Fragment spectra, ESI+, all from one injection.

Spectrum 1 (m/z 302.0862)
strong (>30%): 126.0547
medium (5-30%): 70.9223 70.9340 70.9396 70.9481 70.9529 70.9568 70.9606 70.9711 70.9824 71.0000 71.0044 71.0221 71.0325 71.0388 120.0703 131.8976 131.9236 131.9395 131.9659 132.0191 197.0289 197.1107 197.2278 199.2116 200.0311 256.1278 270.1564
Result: Mass differences fit C6H8O6 to 126.0547. No formula scored well. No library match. tR 1.3 min.

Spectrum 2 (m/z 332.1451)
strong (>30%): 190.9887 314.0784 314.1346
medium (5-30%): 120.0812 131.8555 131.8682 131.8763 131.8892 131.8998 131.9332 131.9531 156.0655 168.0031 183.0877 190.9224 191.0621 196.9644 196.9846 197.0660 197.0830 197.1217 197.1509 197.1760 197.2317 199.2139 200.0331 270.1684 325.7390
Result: Best ion formula, uncertain: C19H20F2NO2+. A better scan would help confirm this. Much of the strong signal is not assigned to this ion. tR 1.4 min.

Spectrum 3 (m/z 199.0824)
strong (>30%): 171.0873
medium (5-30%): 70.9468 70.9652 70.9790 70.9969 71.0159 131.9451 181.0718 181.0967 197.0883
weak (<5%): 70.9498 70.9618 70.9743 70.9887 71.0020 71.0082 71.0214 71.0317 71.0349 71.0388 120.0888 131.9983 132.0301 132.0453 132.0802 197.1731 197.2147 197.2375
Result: Tentatively 6-Amino-5-formamido-1,3-dimethyluracil, Cn1c(N)c(NC=O)c(=O)n(C)c1=O (C7H10N4O3, [M+H]+). tR 1.7 min.
Chance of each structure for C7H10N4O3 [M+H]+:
6-Amino-5-formamido-1,3-dimethyluracil, Cn1c(N)c(NC=O)c(=O)n(C)c1=O (63%)
something else (37%)
Peaks:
171.0873 = C6H11N4O2+
181.0718 = C7H9N4O2+

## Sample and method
Organism: Homo sapiens
Acquired on: LTQ Orbitrap
Study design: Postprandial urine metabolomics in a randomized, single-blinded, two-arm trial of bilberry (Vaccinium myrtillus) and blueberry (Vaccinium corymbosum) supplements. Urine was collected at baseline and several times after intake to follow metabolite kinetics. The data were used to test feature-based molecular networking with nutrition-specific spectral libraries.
Time: 120 min
Material: urine
Method: positive ionization, DDA, LTQ Orbitrap
Treatment: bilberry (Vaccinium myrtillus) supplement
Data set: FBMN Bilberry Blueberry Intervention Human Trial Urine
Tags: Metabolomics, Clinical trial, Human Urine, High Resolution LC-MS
